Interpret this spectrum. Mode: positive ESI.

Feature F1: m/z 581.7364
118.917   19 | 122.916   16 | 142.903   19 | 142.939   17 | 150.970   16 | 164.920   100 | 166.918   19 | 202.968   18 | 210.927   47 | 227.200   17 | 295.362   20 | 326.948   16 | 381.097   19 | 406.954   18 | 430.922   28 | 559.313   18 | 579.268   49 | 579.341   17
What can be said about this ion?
Reads as inorganic or metal-containing ion. (p = 0.65). tR 588 s.

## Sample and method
Source: Homo sapiens
Acquired on: maXis
Material: skin swab
Clinical group: healthy
Extract: ethanol-water (1:1)
Method: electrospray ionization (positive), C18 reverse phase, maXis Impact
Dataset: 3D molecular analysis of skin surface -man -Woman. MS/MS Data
